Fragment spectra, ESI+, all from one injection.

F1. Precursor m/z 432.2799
> 70 % at m/z 89.0602 [C4H9O2+ (*CCOCCO)], 133.0859 [C6H13O3+ (*CCOCCOCCO)].
10–30 % at m/z 177.1120 [C8H17O4+ (*CCOCCOCCOCCO)], 415.2533 [C18H39O10+].
≤ 10 % at m/z 87.0446 [C4H7O2+], 90.0634, 107.0704, 131.0703, 134.0893, 178.1153, 221.1380 [C10H21O5+ (*CCOCCOCCOCCOCCO)], 283.1745, 327.2010, 371.2272, 416.2564.
-> Likely Nonaethylene glycol, OCCOCCOCCOCCOCCOCCOCCOCCOCCO (C18H38O10, [M+NH4]+). Class: Organooxygen compounds. Estimated probability 0.88. Elutes at 129 s.
Candidates for C18H38O10 [M+NH4]+, with the chance of each: Nonaethylene glycol, OCCOCCOCCOCCOCCOCCOCCOCCOCCO, p=88% | not listed, p=12%

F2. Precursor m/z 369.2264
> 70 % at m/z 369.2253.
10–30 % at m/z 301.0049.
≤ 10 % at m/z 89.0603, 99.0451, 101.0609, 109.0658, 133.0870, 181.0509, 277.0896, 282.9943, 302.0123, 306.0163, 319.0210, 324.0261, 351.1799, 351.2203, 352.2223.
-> Ion formula probably C18H34NaO6+. A better scan would help confirm this. Elutes at 138 s.

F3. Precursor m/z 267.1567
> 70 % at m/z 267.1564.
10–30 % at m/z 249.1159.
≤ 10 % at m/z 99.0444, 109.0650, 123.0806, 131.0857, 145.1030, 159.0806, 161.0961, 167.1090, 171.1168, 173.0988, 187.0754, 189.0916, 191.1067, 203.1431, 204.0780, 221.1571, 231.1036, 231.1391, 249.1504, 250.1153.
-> Ion formula probably C13H24NaO4+. The call may need more than this one scan. Elutes at 138 s.

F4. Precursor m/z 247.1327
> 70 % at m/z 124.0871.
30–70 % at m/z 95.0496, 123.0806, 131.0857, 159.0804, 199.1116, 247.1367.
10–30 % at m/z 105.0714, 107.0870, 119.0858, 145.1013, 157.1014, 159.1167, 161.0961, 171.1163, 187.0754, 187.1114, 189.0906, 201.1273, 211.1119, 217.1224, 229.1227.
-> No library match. Formula: undetermined. Neutral losses: H2O to 229.1227, CH2O to 217.1224, 2 H2O to 211.1119, C2H4O2 to 187.1114. Low-mass fragments fit 159.1167 C12H15+, 157.1014 C12H13+, 145.1013 C11H13+, 131.0857 C10H11+, 124.0871 C6H10N3+, 123.0806 C8H11O+, 119.0858 C9H11+, 95.0496 C6H7O+. Elutes at 127 s.

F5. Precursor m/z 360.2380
> 70 % at m/z 102.0917 [C5H12NO+], 360.2379 [precursor].
30–70 % at m/z 146.1176 [C7H16NO2+].
10–30 % at m/z 123.1170 [C9H15+], 159.0651 [C7H11O4+].
≤ 10 % at m/z 81.0705 [C6H9+], 84.0821, 89.0611, 99.0455, 103.0961, 106.0878, 147.1225, 160.0705, 181.0495 [C9H9O4+], 220.1197, 260.1522, 286.0528.
-> Ion C18H34NO6+, likely [M+H]+ of C18H33NO6; structure open. A better scan would help confirm this. Estimated probability 0.91. Elutes at 125 s.

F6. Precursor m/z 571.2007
> 70 % at m/z 181.0494 [C9H9O4+].
10–30 % at m/z 182.0555, 219.1014 [C13H15O3+].
≤ 10 % at m/z 140.0484, 155.0725, 167.0725, 181.0273, 181.0879, 189.0924, 193.0883, 199.0627, 205.0865 [C12H13O3+], 220.1054, 239.0950, 319.1229.
-> Ion C26H35O14+, likely [M+H]+ of C26H34O14; structure open. Estimated probability 0.88. Elutes at 138 s.

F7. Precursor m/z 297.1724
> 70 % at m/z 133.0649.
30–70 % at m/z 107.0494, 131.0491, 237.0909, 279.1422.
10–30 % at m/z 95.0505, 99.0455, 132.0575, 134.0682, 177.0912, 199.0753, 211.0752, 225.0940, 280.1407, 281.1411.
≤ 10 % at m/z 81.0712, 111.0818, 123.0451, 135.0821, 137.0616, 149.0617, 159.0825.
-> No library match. Formula candidates: C16H26ClN2O+ (score 0.14, explains 44%). Low-mass fragments fit 107.0494 C7H7O+. Elutes at 136 s.

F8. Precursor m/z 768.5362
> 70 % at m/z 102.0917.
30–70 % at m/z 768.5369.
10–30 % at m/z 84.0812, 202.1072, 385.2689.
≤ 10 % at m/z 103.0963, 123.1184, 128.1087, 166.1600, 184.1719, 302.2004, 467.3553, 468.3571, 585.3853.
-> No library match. Formula: undetermined. Low-mass fragments fit 102.0917 C5H12NO+, 84.0812 C5H10N+. Elutes at 128 s.

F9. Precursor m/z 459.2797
> 70 % at m/z 89.0602 [C4H9O2+ (*CCOCCO)].
30–70 % at m/z 133.0860 [C6H13O3+ (*CCOCCOCCO)], 216.1229.
10–30 % at m/z 177.1119 [C8H17O4+ (*CCOCCOCCOCCO)], 246.1334.
≤ 10 % at m/z 81.0712, 84.0821, 87.0445 [C4H7O2+], 90.0636, 99.0455, 103.0393 [C4H7O3+], 107.0713, 115.0407, 123.1171 [C9H15+], 131.0716, 134.0911, 145.0509, 159.0656 [C7H11O4+], 189.0775, 217.1291.
-> Likely decaethylene glycol, OCCOCCOCCOCCOCCOCCOCCOCCOCCOCCO (C20H42O11, [M+H]+). Class: Organooxygen compounds. Estimated probability 0.87. Elutes at 136 s.
Candidates for C20H42O11 [M+H]+, with the chance of each: decaethylene glycol, OCCOCCOCCOCCOCCOCCOCCOCCOCCOCCO, p=87% | not listed, p=13%

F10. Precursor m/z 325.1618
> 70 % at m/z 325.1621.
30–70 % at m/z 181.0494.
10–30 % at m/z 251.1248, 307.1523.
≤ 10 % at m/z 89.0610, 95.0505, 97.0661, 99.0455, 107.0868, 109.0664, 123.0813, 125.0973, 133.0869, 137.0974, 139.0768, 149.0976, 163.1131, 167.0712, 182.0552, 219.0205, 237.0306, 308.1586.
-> Ion formula probably C15H26NaO6+. Elutes at 137 s.

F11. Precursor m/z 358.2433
> 70 % at m/z 89.0602 [C4H9O2+], 103.0757 [C5H11O2+ (*CCOCCOC)].
30–70 % at m/z 133.0859 [C6H13O3+], 147.1014 [C7H15O3+ (*CCOCCOCCOC)], 341.2165 [C15H33O8+].
10–30 % at m/z 177.1119 [C8H17O4+].
≤ 10 % at m/z 87.0445, 90.0634, 104.0789, 134.0892, 144.1019, 148.1046, 253.1640, 297.1908, 342.2200.
-> Likely COCCOCCOCCOCCOCCOCCOCCO (C15H32O8, [M+NH4]+). Class: Organooxygen compounds. Estimated probability 0.76. Elutes at 132 s.
Candidates for C15H32O8 [M+NH4]+, with the chance of each: COCCOCCOCCOCCOCCOCCOCCO, p=76% | not listed, p=24%

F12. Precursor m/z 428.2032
> 70 % at m/z 104.1073 [C5H14NO+], 184.0733 [C5H15NO4P+].
10–30 % at m/z 86.0970 [C5H12N+], 428.2027 [precursor].
≤ 10 % at m/z 87.0456, 89.0611, 105.1118, 125.0014, 133.0880, 172.0990, 185.0765, 410.1941 [C17H33NO8P+].
-> Probably LPC 9:1;O2, C17H34NO9P, as [M+H]+. Estimated probability 0.77. Elutes at 137 s.

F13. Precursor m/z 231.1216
> 70 % at m/z 83.0861 [C6H11+], 175.0964 [C8H15O4+], 184.1696, 231.1221 [precursor].
30–70 % at m/z 111.0807 [C7H11O+], 157.0860 [C8H13O3+], 213.1118 [C11H17O4+].
10–30 % at m/z 93.0704 [C7H9+], 121.1014 [C9H13+], 129.0910 [C7H13O2+], 139.0750 [C8H11O2+], 149.0961 [C10H13O+], 167.1065 [C10H15O2+], 185.1731.
≤ 10 % at m/z 79.0556, 84.0902, 95.0869, 107.0870, 121.0665, 131.0873, 166.1609, 176.1000.
-> Ion C11H19O5+, likely [M+H]+ of C11H18O5; structure open. Estimated probability 0.81. Elutes at 137 s.
Candidates for C11H18O5 [M+H]+, with the chance of each: 8-(oxiran-2-ylmethoxy)-8-oxooctanoic acid, O=C(O)CCCCCCC(=O)OCC1CO1, p=23% | not listed, p=77%

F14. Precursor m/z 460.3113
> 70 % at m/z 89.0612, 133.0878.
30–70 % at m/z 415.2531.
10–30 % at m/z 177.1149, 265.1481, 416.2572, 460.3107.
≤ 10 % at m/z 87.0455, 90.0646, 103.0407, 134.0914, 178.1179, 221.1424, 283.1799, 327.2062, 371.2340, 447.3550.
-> Ion formula probably C20H46NO10+. A better scan would help confirm this. Elutes at 130 s.

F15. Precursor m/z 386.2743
> 70 % at m/z 89.0602 [C4H9O2+], 102.0918, 103.0757 [C5H11O2+], 133.0859 [C6H13O3+].
30–70 % at m/z 147.1015 [C7H15O3+], 177.1119 [C8H17O4+], 254.1497, 341.2168 [C15H33O8+].
10–30 % at m/z 87.0453, 103.0403.
≤ 10 % at m/z 81.0711, 95.0510, 103.0959, 123.1180 [C9H15+], 167.0730, 202.1100, 255.1555, 283.1781, 342.2246, 367.2162, 368.2157, 371.2334.
-> Ion formula probably C17H40NO8+. Class: Organooxygen compounds. Estimated probability 0.81. Elutes at 132 s.

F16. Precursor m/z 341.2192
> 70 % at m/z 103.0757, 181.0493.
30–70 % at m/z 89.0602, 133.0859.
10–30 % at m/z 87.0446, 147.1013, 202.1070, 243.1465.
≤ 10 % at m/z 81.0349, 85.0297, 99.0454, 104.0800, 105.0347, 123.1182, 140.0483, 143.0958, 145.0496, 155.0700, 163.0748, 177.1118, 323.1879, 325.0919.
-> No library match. Formula: undetermined. Low-mass fragments fit 103.0757 C5H11O2+, 89.0602 C4H9O2+, 87.0446 C4H7O2+. Possible markers: 89.0602 (polyethylene glycol unit). Elutes at 132 s.

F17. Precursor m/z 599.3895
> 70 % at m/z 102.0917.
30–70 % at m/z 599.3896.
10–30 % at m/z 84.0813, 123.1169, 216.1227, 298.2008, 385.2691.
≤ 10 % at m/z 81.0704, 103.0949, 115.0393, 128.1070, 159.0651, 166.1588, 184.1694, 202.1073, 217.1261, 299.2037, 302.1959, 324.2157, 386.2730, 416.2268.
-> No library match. Formula candidates: C31H55N2O9+ (score 0.40, explains 84%). Low-mass fragments fit 123.1169 C9H15+, 102.0917 C5H12NO+, 84.0813 C5H10N+. Elutes at 133 s.

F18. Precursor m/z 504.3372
> 70 % at m/z 89.0602 [C4H9O2+], 133.0860 [C6H13O3+].
30–70 % at m/z 177.1122 [C8H17O4+].
10–30 % at m/z 459.2791 [C20H43O11+], 504.3381 [precursor].
≤ 10 % at m/z 87.0446 [C4H7O2+], 90.0645, 131.0719, 134.0896, 178.1177, 211.0996, 221.1384 [C10H21O5+], 283.1799, 415.2621, 460.2840.
-> Tentatively CCOCCOCCOCCOCCOCCOCCOCCOCCOCCOCCO (C22H46O11, [M+NH4]+). Class: Organooxygen compounds. Estimated probability 0.64. Elutes at 135 s.
Candidates for C22H46O11 [M+NH4]+, with the chance of each: CCOCCOCCOCCOCCOCCOCCOCCOCCOCCOCCO, p=64% | OCCOCCOCCOCCOCCCCOCCOCCOCCOCCOCCO, p=3% | not listed, p=33%

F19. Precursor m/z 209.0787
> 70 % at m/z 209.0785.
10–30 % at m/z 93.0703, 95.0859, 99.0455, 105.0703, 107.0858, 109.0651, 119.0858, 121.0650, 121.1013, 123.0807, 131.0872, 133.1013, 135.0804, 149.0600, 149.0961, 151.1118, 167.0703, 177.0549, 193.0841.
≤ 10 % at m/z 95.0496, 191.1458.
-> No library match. Formula: undetermined. Low-mass fragments fit 123.0807 C8H11O+, 109.0651 C7H9O+, 107.0858 C8H11+, 95.0859 C7H11+, 95.0496 C6H7O+, 93.0703 C7H9+. Elutes at 127 s.

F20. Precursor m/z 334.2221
> 70 % at m/z 215.1277 [C11H19O4+].
30–70 % at m/z 334.2224 [precursor].
10–30 % at m/z 216.1311.
≤ 10 % at m/z 83.0859, 97.1017, 99.0440, 107.0858, 125.0963 [C8H13O+], 181.0496.
-> Ion formula C16H32NO6+; adduct and structure open. A better scan would help confirm this. Estimated probability 0.94. Elutes at 137 s.

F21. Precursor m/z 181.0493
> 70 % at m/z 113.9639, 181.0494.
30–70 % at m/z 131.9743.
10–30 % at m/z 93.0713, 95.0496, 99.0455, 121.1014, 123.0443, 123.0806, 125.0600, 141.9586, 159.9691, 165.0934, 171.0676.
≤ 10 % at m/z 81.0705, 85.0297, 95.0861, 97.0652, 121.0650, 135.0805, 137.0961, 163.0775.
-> Ion formula C9H9O4+; adduct and structure open. Some main peaks are unassigned, so the spectrum may be mixed. Elutes at 129 s.

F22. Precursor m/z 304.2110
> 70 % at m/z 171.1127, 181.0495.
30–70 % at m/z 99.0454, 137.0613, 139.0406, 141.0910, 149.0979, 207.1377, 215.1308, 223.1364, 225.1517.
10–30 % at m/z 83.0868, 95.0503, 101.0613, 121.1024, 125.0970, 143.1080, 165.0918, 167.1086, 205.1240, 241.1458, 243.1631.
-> Ion formula probably C15H30NO5+. A better scan would help confirm this. Some main peaks are unassigned, so the spectrum may be mixed. Elutes at 135 s.

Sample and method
Listed for the study as a whole: Homo sapiens, environmental samples
Instrument: Orbitrap (Q-Exactive)
Study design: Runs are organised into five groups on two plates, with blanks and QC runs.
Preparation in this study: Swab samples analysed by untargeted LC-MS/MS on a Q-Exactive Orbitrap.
Material: swab
